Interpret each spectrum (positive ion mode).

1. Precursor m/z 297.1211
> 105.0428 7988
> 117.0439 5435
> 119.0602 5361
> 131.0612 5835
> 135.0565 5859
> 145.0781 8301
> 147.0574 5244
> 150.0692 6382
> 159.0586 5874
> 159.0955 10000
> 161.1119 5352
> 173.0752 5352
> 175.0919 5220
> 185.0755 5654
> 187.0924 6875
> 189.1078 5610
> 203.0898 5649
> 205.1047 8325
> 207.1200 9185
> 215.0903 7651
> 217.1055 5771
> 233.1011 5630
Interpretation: By mass alone: 119.0602 C7H7N2+, 117.0439 C7H5N2+. No formula scored well. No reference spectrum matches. Elutes at 171 s.

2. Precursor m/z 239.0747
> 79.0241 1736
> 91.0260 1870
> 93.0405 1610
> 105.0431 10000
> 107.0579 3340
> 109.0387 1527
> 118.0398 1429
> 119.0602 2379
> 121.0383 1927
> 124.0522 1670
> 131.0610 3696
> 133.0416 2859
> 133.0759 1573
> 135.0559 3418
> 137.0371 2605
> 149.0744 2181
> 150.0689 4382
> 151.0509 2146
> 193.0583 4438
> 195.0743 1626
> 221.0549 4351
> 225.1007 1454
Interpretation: No formula scored well. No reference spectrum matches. Elutes at 173 s.

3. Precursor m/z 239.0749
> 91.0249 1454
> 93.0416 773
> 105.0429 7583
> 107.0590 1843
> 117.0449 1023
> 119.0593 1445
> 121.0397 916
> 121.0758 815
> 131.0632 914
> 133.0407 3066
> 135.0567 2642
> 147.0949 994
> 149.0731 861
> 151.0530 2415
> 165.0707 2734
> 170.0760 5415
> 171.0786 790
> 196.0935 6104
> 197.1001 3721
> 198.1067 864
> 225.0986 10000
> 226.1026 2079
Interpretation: No formula scored well. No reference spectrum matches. Elutes at 174 s.

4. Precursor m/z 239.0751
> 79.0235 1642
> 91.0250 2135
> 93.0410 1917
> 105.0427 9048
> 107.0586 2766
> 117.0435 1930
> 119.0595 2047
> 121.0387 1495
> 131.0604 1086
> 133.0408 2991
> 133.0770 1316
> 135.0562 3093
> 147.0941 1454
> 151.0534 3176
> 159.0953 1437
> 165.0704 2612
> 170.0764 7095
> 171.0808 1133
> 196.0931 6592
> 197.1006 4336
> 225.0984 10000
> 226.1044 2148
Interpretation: No formula scored well. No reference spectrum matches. Elutes at 176 s.

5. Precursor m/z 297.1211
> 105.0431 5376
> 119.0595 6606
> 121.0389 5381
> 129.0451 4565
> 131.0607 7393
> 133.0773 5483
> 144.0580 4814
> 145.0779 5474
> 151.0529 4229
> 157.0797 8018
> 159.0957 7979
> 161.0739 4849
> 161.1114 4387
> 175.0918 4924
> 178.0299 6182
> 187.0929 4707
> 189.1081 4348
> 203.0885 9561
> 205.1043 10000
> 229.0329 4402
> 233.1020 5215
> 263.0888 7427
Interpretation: By mass alone: 131.0607 C8H7N2+, 129.0451 C8H5N2+, 119.0595 C7H7N2+. No formula scored well. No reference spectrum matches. Elutes at 177 s.

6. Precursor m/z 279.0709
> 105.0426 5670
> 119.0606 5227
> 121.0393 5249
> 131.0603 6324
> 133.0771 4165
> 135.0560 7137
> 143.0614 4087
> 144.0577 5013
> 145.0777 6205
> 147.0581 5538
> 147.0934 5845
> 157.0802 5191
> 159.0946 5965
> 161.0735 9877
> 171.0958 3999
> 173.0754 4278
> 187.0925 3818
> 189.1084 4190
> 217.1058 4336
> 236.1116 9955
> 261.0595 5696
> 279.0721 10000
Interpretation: Losses from the precursor: H2O to 261.0595. By mass alone: 119.0606 C7H7N2+. No formula scored well. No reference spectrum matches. Elutes at 177 s.

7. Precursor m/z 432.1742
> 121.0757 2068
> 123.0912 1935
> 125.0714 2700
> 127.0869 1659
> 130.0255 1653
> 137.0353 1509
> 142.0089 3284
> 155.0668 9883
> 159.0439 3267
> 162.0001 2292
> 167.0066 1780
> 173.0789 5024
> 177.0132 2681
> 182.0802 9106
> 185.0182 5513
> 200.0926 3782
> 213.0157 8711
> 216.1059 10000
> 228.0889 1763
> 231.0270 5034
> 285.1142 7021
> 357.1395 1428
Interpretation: Losses from the precursor: C2H5NO2 to 357.1395. By mass alone: 127.0869 C6H11N2O+, 125.0714 C6H9N2O+, 123.0912 C7H11N2+, 121.0757 C7H9N2+. No formula scored well. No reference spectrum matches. Elutes at 181 s.

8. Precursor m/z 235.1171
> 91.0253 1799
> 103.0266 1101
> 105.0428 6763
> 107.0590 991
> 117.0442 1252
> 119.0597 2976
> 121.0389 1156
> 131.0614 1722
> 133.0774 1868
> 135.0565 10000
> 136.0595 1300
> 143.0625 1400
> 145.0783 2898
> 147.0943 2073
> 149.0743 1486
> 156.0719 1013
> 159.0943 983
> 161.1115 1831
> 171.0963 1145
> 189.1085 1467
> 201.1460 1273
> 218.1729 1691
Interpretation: By mass alone: 119.0597 C7H7N2+, 117.0442 C7H5N2+. No formula scored well. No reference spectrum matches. Elutes at 183 s.

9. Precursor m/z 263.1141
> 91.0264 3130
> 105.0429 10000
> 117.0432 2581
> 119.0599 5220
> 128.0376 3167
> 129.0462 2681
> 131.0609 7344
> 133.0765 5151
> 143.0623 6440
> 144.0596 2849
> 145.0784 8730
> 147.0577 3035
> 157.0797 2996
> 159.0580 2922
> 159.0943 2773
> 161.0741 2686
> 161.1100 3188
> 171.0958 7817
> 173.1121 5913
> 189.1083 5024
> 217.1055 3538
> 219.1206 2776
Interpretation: By mass alone: 119.0599 C7H7N2+. No formula scored well. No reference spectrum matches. Elutes at 183 s.

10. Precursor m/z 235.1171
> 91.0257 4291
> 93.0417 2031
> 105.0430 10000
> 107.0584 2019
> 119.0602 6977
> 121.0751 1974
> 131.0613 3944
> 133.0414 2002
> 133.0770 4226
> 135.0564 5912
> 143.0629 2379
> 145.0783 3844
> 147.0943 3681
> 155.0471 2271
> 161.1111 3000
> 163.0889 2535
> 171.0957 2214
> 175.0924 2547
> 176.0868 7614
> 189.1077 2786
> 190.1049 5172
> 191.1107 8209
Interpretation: By mass alone: 121.0751 C7H9N2+, 119.0602 C7H7N2+. No formula scored well. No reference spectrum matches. Elutes at 184 s.

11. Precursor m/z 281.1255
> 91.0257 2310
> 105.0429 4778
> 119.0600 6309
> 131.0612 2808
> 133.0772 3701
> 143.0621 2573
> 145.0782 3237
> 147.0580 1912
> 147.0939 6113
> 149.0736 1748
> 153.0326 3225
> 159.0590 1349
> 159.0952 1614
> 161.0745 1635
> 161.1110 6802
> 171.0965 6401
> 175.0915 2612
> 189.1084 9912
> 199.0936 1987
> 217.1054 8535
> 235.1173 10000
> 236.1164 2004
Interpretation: By mass alone: 119.0600 C7H7N2+. No formula scored well. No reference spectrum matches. Elutes at 185 s.

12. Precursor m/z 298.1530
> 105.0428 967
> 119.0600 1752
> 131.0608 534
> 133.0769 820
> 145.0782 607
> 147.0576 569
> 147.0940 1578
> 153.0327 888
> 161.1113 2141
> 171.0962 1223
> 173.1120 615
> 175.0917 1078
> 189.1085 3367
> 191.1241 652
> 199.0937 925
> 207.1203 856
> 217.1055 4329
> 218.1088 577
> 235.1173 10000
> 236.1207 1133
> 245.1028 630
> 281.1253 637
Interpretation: By mass alone: 131.0608 C8H7N2+, 119.0600 C7H7N2+. No formula scored well. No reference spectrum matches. Elutes at 186 s.

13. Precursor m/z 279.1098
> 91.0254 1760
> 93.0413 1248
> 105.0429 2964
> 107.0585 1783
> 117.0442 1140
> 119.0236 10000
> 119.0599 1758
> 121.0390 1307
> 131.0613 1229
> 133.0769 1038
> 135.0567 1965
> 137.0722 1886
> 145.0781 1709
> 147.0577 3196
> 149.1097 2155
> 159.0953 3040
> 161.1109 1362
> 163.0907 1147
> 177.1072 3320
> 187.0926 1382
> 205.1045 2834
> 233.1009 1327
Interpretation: Ion formula probably C12H15N4O4+. A better scan would help confirm this. Elutes at 195 s.

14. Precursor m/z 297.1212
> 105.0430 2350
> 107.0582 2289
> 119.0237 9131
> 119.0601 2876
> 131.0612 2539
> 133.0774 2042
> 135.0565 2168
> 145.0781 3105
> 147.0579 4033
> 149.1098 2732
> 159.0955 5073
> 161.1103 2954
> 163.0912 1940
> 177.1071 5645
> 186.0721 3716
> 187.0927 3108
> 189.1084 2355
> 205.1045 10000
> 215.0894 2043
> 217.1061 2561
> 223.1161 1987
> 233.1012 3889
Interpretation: By mass alone: 119.0601 C7H7N2+. No formula scored well. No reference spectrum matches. Elutes at 196 s.

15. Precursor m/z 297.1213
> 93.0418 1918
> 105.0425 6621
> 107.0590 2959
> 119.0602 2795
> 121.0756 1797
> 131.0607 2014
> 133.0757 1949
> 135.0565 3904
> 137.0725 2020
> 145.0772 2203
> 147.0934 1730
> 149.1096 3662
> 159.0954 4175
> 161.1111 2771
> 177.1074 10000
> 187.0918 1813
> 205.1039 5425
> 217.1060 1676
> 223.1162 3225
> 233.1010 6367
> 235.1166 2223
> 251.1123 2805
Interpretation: By mass alone: 131.0607 C8H7N2+, 121.0756 C7H9N2+, 119.0602 C7H7N2+. No formula scored well. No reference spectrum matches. Elutes at 200 s.

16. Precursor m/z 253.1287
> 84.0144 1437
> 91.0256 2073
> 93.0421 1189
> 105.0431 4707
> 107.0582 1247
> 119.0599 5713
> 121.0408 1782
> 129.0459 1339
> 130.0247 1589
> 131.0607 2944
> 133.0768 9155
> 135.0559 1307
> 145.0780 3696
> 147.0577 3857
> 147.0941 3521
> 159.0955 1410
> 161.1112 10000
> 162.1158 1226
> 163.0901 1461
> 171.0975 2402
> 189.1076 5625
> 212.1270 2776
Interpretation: By mass alone: 131.0607 C8H7N2+, 119.0599 C7H7N2+. No formula scored well. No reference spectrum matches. Elutes at 202 s.

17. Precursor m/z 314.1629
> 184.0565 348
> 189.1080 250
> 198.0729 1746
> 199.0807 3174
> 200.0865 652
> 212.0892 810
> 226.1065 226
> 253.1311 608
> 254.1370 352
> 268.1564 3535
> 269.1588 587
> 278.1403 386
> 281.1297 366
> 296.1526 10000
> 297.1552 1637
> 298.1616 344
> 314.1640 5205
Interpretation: Losses from the precursor: H2O to 296.1526, CH2O2 to 268.1564. No formula scored well. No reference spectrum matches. Elutes at 203 s.

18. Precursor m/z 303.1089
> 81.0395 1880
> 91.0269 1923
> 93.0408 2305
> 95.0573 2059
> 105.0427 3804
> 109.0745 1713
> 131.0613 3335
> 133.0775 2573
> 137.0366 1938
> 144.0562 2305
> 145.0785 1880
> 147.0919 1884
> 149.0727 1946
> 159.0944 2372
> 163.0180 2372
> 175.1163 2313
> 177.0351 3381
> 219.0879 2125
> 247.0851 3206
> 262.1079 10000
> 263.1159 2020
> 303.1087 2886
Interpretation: By mass alone: 147.0919 C9H11N2+. No formula scored well. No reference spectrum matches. Elutes at 207 s.

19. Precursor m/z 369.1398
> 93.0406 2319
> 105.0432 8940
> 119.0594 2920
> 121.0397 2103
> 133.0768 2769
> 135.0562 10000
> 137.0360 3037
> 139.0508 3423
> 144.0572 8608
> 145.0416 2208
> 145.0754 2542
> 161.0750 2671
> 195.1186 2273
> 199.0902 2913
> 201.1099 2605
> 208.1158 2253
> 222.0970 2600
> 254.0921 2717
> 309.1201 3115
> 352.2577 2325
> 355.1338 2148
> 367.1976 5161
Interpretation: By mass alone: 145.0754 C9H9N2+. No formula scored well. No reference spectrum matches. Elutes at 210 s.

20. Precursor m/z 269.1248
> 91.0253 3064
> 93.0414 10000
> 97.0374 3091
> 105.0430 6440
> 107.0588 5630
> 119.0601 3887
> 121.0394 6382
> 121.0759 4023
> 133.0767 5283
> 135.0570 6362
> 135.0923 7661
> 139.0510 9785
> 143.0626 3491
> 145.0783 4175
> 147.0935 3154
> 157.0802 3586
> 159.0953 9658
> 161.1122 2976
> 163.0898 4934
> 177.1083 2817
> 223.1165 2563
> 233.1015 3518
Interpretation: By mass alone: 121.0759 C7H9N2+, 119.0601 C7H7N2+. No formula scored well. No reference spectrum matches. Elutes at 211 s.

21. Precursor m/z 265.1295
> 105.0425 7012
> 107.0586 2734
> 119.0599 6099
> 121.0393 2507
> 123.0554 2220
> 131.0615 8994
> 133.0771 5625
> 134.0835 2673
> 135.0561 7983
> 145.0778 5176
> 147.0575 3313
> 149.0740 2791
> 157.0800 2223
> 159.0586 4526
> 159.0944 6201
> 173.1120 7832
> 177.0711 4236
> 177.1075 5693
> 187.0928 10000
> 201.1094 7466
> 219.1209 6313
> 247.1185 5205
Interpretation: Ion formula probably C12H17N4O3+. A better scan would help confirm this. Elutes at 211 s.

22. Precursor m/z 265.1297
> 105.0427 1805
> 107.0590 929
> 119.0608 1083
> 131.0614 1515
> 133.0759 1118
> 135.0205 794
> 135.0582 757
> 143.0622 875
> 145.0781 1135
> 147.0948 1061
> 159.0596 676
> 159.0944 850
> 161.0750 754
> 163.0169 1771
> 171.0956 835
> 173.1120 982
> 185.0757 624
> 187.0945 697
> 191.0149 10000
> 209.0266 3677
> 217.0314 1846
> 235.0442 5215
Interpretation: Ion formula probably C12H17N4O3+. A better scan would help confirm this. Some main peaks are unassigned, so the spectrum may be mixed. Elutes at 213 s.

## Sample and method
Organism or sample type: Cortinarius cacaocolor
MS platform: impact HD
Study design: Wild mushroom fruiting bodies collected at a regional mushroom festival were profiled by untargeted LC-MS/MS to catalogue their metabolites. Samples are many different species with no treatment groups; blanks and QC runs are included.
Run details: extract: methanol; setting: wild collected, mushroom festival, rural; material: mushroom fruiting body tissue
Title: Mount Pisgah Mushrooms 2019 Samples
Repository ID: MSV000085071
